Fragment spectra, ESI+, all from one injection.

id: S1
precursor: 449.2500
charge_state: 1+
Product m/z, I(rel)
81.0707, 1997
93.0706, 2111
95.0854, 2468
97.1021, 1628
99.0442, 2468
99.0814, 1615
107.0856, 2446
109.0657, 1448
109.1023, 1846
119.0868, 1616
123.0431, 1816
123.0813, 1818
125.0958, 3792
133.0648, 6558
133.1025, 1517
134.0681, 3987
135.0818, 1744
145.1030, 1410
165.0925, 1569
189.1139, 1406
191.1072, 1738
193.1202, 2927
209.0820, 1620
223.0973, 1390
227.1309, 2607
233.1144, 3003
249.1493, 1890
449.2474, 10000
Ion formula probably C23H38NaO7+. A better scan would help confirm this. Estimated probability 0.68. RT 4.1 min.
Annotated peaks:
m/z 81.0707 C6H9+
m/z 93.0706 C7H9+
m/z 95.0854 C7H11+
m/z 97.1021 C7H13+
m/z 99.0442 C5H7O2+
m/z 99.0814 C6H11O+
m/z 107.0856 C8H11+
m/z 109.0657 C7H9O+
m/z 123.0431 C7H7O2+
m/z 133.0648 C9H9O+
m/z 191.1072 C12H15O2+
m/z 193.1202 C10H18NaO2+
m/z 209.0820 C11H13O4+
m/z 223.0973 C12H15O4+
m/z 233.1144 C12H18NaO3+
m/z 249.1493 C15H21O3+
m/z 449.2474 C23H38NaO7+ (precursor)

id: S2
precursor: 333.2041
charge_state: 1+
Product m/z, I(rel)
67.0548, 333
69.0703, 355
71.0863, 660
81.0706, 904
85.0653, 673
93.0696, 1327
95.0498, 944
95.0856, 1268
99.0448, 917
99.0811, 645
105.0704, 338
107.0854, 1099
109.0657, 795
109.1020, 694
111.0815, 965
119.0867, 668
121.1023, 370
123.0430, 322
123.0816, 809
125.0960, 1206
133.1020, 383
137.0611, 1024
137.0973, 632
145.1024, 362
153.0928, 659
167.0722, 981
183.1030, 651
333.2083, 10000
Ion formula probably C20H29O4+. A better scan would help confirm this. Estimated probability 0.71. RT 4.1 min.
Annotated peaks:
m/z 67.0548 C5H7+
m/z 69.0703 C5H9+
m/z 71.0863 C5H11+
m/z 81.0706 C6H9+
m/z 85.0653 C5H9O+
m/z 93.0696 C7H9+
m/z 95.0498 C6H7O+
m/z 95.0856 C7H11+
m/z 99.0448 C5H7O2+
m/z 99.0811 C6H11O+
m/z 105.0704 C8H9+
m/z 107.0854 C8H11+
m/z 109.0657 C7H9O+
m/z 109.1020 C8H13+
m/z 121.1023 C9H13+
m/z 123.0430 C7H7O2+
m/z 133.1020 C10H13+
m/z 333.2083 C20H29O4+ (precursor)

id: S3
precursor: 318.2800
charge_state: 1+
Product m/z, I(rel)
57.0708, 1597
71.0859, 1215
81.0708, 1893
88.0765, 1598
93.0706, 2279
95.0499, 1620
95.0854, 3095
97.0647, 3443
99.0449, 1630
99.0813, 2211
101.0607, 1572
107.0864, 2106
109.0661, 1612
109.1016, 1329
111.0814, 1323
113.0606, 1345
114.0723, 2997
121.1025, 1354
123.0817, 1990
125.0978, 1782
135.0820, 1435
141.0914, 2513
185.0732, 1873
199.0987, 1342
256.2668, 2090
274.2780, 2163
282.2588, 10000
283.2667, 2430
Mass differences fit 2 H2O to 282.2588. Small ions: 113.0606 C6H9O2+, 111.0814 C7H11O+, 109.1016 C8H13+, 107.0864 C8H11+, 101.0607 C5H9O2+, 99.0813 C6H11O+, 99.0449 C5H7O2+, 95.0854 C7H11+, 95.0499 C6H7O+, 93.0706 C7H9+, 88.0765 C4H10NO+, 81.0708 C6H9+, 71.0859 C5H11+, 57.0708 C4H9+. No formula scored well. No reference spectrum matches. RT 4.1 min.

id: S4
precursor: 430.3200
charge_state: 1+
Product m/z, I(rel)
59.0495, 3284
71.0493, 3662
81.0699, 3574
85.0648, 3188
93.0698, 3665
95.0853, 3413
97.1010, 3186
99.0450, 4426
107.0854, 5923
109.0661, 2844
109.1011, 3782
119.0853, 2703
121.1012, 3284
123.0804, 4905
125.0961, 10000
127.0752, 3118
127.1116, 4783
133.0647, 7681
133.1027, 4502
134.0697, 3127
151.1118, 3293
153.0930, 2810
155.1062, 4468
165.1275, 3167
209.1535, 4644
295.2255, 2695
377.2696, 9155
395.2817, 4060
Mass differences fit H2O + NH3 to 395.2817. Small ions: 121.1012 C9H13+, 119.0853 C9H11+, 109.1011 C8H13+, 107.0854 C8H11+, 99.0450 C5H7O2+, 97.1010 C7H13+, 95.0853 C7H11+, 93.0698 C7H9+, 81.0699 C6H9+, 59.0495 C3H7O+. No formula scored well. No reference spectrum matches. RT 4.1 min.

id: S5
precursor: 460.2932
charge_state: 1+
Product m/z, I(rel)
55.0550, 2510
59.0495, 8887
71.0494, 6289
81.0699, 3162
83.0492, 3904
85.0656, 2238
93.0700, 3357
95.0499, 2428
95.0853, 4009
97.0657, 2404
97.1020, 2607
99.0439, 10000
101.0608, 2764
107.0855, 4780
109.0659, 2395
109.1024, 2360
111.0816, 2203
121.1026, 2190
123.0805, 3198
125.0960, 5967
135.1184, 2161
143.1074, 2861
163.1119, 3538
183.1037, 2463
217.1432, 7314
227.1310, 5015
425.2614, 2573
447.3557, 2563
Ion formula probably C23H42NO8+. A better scan would help confirm this. Estimated probability 0.81. RT 4.1 min.
Annotated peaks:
m/z 55.0550 C4H7+
m/z 59.0495 C3H7O+
m/z 71.0494 C4H7O+
m/z 81.0699 C6H9+
m/z 83.0492 C5H7O+
m/z 85.0656 C5H9O+
m/z 93.0700 C7H9+
m/z 95.0499 C6H7O+
m/z 95.0853 C7H11+
m/z 97.0657 C6H9O+
m/z 97.1020 C7H13+
m/z 99.0439 C5H7O2+
m/z 101.0608 C5H9O2+
m/z 107.0855 C8H11+
m/z 143.1074 C8H15O2+
m/z 163.1119 C11H15O+
m/z 183.1037 C13H13N+•
m/z 217.1432 C11H21O4+
m/z 227.1310 C15H17NO+•

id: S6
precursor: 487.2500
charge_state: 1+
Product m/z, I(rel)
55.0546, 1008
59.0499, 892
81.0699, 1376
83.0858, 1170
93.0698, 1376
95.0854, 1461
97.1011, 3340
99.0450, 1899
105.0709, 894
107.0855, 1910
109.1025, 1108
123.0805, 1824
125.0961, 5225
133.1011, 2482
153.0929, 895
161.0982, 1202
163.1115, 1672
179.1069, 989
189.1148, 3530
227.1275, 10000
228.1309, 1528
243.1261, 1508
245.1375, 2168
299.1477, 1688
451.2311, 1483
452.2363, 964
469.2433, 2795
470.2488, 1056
Ion formula probably C24H39O10+. RT 4.2 min.
Annotated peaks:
m/z 55.0546 C4H7+
m/z 59.0499 C3H7O+
m/z 81.0699 C6H9+
m/z 83.0858 C6H11+
m/z 93.0698 C7H9+
m/z 95.0854 C7H11+
m/z 97.1011 C7H13+
m/z 99.0450 C5H7O2+
m/z 105.0709 C8H9+
m/z 107.0855 C8H11+
m/z 133.1011 C10H13+
m/z 163.1115 C11H15O+
m/z 179.1069 C11H15O2+
m/z 227.1275 C12H19O4+
m/z 245.1375 C12H21O5+
m/z 299.1477 C15H23O6+
m/z 451.2311 C24H35O8+ loss of 2 H2O
m/z 469.2433 C24H37O9+ loss of H2O

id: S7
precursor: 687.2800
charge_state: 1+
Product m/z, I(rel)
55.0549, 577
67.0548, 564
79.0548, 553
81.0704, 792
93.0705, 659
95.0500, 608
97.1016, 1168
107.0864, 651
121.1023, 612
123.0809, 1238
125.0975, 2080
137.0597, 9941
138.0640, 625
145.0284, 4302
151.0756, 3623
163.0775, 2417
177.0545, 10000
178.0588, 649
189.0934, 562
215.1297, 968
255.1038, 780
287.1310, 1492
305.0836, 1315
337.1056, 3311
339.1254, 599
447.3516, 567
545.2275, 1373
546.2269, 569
Small ions: 121.1023 C9H13+, 107.0864 C8H11+, 97.1016 C7H13+, 95.0500 C6H7O+, 93.0705 C7H9+, 81.0704 C6H9+, 79.0548 C6H7+, 67.0548 C5H7+, 55.0549 C4H7+. No formula scored well. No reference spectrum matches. RT 4.2 min.

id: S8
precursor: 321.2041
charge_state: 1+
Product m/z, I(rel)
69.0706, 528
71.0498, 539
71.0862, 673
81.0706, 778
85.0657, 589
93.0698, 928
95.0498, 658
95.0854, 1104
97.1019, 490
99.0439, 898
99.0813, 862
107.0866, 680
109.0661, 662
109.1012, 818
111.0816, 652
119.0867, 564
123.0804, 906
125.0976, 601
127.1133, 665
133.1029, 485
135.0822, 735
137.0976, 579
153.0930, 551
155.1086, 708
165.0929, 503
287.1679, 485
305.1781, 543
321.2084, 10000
Small ions: 109.1012 C8H13+, 107.0866 C8H11+, 99.0813 C6H11O+, 97.1019 C7H13+, 95.0854 C7H11+, 95.0498 C6H7O+, 93.0698 C7H9+, 85.0657 C5H9O+, 81.0706 C6H9+, 71.0862 C5H11+, 71.0498 C4H7O+, 69.0706 C5H9+. Ranked ion formulas (unconfirmed): C19H29O4+ (score 0.16, explains 58%). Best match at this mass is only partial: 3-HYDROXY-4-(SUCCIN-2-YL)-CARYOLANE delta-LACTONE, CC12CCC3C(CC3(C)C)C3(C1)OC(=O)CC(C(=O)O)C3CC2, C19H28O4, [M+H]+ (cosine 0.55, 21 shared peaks). RT 4.2 min.

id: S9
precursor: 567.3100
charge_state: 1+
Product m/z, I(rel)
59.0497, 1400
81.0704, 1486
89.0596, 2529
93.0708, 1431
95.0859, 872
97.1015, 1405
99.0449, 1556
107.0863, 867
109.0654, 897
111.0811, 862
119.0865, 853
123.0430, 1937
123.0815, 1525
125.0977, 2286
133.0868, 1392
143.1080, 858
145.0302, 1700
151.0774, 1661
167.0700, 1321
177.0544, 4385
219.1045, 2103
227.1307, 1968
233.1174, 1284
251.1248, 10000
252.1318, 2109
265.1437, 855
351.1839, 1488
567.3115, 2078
Small ions: 119.0865 C9H11+, 111.0811 C7H11O+, 109.0654 C7H9O+, 107.0863 C8H11+, 99.0449 C5H7O2+, 97.1015 C7H13+, 95.0859 C7H11+, 93.0708 C7H9+, 89.0596 C4H9O2+, 81.0704 C6H9+, 59.0497 C3H7O+. Commonly read as 89.0596 (polyethylene glycol unit), though other structures fit. No formula scored well. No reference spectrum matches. RT 4.2 min.

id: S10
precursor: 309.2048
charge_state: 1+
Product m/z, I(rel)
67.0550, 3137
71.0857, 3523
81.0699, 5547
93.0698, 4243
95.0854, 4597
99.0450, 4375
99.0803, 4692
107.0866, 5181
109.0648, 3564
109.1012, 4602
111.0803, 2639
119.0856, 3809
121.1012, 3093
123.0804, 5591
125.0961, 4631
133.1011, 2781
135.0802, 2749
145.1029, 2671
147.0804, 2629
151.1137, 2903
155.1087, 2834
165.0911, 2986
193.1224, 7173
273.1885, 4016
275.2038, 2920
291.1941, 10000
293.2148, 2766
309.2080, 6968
A weak lead: FA 18:4;O2, C18H28O4, [M+H]+. Estimated probability 0.56. RT 4.2 min.
Annotated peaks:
m/z 67.0550 C5H7+
m/z 71.0857 C5H11+
m/z 81.0699 C6H9+
m/z 93.0698 C7H9+
m/z 95.0854 C7H11+
m/z 99.0450 C5H7O2+
m/z 99.0803 C6H11O+
m/z 107.0866 C8H11+
m/z 109.0648 C7H9O+
m/z 109.1012 C8H13+
m/z 111.0803 C7H11O+
m/z 119.0856 C9H11+
m/z 121.1012 C9H13+
m/z 133.1011 C10H13+
m/z 135.0802 C9H11O+
m/z 147.0804 C10H11O+
m/z 165.0911 C10H13O2+
m/z 193.1224 C12H17O2+
m/z 291.1941 C18H27O3+ loss of H2O
m/z 309.2080 C18H29O4+ (precursor)

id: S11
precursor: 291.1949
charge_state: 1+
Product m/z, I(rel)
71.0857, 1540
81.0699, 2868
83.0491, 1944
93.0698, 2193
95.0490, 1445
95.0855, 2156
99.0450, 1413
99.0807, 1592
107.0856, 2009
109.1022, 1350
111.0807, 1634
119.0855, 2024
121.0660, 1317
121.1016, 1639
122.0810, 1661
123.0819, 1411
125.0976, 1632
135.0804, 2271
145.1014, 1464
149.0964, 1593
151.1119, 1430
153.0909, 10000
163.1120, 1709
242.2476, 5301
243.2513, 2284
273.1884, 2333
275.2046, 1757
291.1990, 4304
C18H27O3+; most likely C18H26O3 as [M+H]+. No structure assigned. Estimated probability 0.82. RT 4.2 min.
Annotated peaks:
m/z 71.0857 C5H11+
m/z 81.0699 C6H9+
m/z 83.0491 C5H7O+
m/z 93.0698 C7H9+
m/z 95.0490 C6H7O+
m/z 95.0855 C7H11+
m/z 99.0450 C5H7O2+
m/z 99.0807 C6H11O+
m/z 107.0856 C8H11+
m/z 109.1022 C8H13+
m/z 111.0807 C7H11O+
m/z 119.0855 C9H11+
m/z 121.1016 C9H13+
m/z 135.0804 C9H11O+
m/z 145.1014 C11H13+
m/z 149.0964 C10H13O+
m/z 151.1119 C10H15O+
m/z 153.0909 C9H13O2+
m/z 163.1120 C11H15O+

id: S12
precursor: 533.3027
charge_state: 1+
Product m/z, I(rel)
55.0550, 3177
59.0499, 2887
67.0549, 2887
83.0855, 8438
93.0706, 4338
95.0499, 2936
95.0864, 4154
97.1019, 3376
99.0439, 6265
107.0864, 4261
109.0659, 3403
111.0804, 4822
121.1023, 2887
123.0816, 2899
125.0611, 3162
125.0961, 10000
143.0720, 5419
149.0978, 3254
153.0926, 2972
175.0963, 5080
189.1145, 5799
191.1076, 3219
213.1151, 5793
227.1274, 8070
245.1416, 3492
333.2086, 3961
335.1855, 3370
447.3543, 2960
Small ions: 109.0659 C7H9O+, 107.0864 C8H11+, 97.1019 C7H13+, 95.0864 C7H11+, 95.0499 C6H7O+, 93.0706 C7H9+, 83.0855 C6H11+, 67.0549 C5H7+, 59.0499 C3H7O+, 55.0550 C4H7+. No formula scored well. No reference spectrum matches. RT 4.2 min.

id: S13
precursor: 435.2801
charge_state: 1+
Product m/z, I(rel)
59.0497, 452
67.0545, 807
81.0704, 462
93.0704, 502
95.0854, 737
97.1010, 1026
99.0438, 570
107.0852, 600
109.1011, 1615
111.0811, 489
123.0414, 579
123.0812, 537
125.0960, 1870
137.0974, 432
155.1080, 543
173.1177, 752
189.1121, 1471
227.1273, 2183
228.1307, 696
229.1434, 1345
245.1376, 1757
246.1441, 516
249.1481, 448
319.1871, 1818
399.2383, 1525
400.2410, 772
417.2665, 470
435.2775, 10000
Mass differences fit H2O + NH3 to 400.2410. Small ions: 173.1177 C9H17O3+, 111.0811 C7H11O+, 109.1011 C8H13+, 107.0852 C8H11+, 97.1010 C7H13+, 95.0854 C7H11+, 93.0704 C7H9+, 81.0704 C6H9+, 67.0545 C5H7+, 59.0497 C3H7O+. Ranked ion formulas (unconfirmed): C19H39N4O7+ (score 0.29, explains 88%). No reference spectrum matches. RT 4.2 min.

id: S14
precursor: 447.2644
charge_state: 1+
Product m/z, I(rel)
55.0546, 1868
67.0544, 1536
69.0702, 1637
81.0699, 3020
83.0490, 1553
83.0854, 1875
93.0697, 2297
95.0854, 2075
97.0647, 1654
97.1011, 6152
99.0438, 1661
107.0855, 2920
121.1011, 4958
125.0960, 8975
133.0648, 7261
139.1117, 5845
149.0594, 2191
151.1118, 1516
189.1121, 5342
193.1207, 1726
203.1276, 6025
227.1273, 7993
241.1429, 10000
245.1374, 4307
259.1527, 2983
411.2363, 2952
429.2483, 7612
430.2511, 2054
Small ions: 121.1011 C9H13+, 107.0855 C8H11+, 97.1011 C7H13+, 95.0854 C7H11+, 93.0697 C7H9+, 83.0854 C6H11+, 81.0699 C6H9+, 69.0702 C5H9+, 67.0544 C5H7+, 55.0546 C4H7+. No formula scored well. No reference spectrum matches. RT 4.2 min.

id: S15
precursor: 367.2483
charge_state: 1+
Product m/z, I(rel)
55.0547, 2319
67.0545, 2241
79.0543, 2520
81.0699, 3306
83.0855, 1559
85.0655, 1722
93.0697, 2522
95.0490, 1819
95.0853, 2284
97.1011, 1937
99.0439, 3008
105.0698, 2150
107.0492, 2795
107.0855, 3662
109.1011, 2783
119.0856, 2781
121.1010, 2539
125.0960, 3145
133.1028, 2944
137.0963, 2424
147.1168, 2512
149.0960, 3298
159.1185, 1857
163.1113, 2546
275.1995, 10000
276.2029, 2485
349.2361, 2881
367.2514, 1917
A weak lead: MG 18:4;O, C21H34O5, [M+H]+. Estimated probability 0.68. RT 4.2 min.
Annotated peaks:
m/z 55.0547 C4H7+
m/z 67.0545 C5H7+
m/z 79.0543 C6H7+
m/z 81.0699 C6H9+
m/z 83.0855 C6H11+
m/z 85.0655 C5H9O+
m/z 93.0697 C7H9+
m/z 95.0490 C6H7O+
m/z 95.0853 C7H11+
m/z 97.1011 C7H13+
m/z 99.0439 C5H7O2+
m/z 105.0698 C8H9+
m/z 107.0492 C7H7O+
m/z 107.0855 C8H11+
m/z 109.1011 C8H13+
m/z 119.0856 C9H11+
m/z 121.1010 C9H13+
m/z 137.0963 C9H13O+
m/z 147.1168 C11H15+
m/z 149.0960 C10H13O+
m/z 163.1113 C11H15O+
m/z 275.1995 C18H27O2+ loss of C3H8O3
m/z 349.2361 C21H33O4+ loss of H2O
m/z 367.2514 C21H35O5+ (precursor)

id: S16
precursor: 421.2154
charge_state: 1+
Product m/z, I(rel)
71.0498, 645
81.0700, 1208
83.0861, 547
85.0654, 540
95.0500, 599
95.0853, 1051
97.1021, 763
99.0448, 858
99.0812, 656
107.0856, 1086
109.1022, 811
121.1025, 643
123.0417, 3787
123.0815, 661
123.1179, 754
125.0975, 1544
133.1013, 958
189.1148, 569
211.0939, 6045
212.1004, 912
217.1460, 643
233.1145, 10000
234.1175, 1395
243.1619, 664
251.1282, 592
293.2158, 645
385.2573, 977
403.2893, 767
Small ions: 133.1013 C10H13+, 123.1179 C9H15+, 109.1022 C8H13+, 107.0856 C8H11+, 99.0812 C6H11O+, 99.0448 C5H7O2+, 97.1021 C7H13+, 95.0853 C7H11+, 95.0500 C6H7O+, 85.0654 C5H9O+, 83.0861 C6H11+, 81.0700 C6H9+, 71.0498 C4H7O+. No formula scored well. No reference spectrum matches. RT 4.2 min.

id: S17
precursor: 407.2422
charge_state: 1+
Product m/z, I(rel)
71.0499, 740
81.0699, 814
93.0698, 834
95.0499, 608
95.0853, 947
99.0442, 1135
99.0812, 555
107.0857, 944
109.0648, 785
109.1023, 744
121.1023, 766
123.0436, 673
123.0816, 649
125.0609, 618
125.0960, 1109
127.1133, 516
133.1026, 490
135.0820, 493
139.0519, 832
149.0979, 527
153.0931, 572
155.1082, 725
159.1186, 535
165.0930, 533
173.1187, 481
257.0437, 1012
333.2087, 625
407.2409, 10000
Ion formula probably C23H35O6+. This ion alone may not settle the call. Estimated probability 0.78. RT 4.2 min.
Annotated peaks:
m/z 71.0499 C4H7O+
m/z 81.0699 C6H9+
m/z 93.0698 C7H9+
m/z 95.0499 C6H7O+
m/z 95.0853 C7H11+
m/z 99.0442 C5H7O2+
m/z 99.0812 C6H11O+
m/z 107.0857 C8H11+
m/z 109.0648 C7H9O+
m/z 109.1023 C8H13+
m/z 123.0436 C7H7O2+
m/z 407.2409 C23H35O6+ (precursor)

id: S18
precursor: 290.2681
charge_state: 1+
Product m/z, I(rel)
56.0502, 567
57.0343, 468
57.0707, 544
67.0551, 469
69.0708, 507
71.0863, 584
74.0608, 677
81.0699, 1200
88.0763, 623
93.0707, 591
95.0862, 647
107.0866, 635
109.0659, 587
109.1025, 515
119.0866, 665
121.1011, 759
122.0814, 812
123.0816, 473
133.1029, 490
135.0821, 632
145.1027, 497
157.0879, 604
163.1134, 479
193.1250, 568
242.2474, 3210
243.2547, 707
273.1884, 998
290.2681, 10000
Ion formula probably C16H36NO3+. A better scan would help confirm this. Estimated probability 0.82. RT 4.2 min.
Annotated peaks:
m/z 56.0502 C3H6N+
m/z 57.0343 C3H5O+
m/z 57.0707 C4H9+
m/z 67.0551 C5H7+
m/z 69.0708 C5H9+
m/z 71.0863 C5H11+
m/z 74.0608 C3H8NO+
m/z 81.0699 C6H9+
m/z 88.0763 C4H10NO+
m/z 93.0707 C7H9+
m/z 95.0862 C7H11+
m/z 107.0866 C8H11+
m/z 121.1011 C9H13+
m/z 122.0814 C4H12NO3+
m/z 242.2474 C15H32NO+ loss of CH4O2
m/z 290.2681 C16H36NO3+ (precursor)

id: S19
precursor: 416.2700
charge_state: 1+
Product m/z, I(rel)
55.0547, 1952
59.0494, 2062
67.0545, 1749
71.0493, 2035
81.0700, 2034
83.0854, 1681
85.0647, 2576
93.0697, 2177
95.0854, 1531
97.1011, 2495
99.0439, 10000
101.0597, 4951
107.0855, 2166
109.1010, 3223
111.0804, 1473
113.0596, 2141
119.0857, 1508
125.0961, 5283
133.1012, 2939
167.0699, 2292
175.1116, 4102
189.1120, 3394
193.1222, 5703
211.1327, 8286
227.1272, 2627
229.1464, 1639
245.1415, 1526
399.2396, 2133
Small ions: 133.1012 C10H13+, 119.0857 C9H11+, 109.1010 C8H13+, 107.0855 C8H11+, 97.1011 C7H13+, 95.0854 C7H11+, 93.0697 C7H9+, 83.0854 C6H11+, 81.0700 C6H9+, 67.0545 C5H7+, 59.0494 C3H7O+, 55.0547 C4H7+. No formula scored well. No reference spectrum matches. RT 4.2 min.

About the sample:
Species: Homo sapiens
Mass spectrometer: Q Exactive
Preparation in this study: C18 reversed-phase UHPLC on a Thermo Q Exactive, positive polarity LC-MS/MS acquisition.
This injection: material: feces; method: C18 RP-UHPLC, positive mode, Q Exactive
Dataset: ONR HumanStudy
Repository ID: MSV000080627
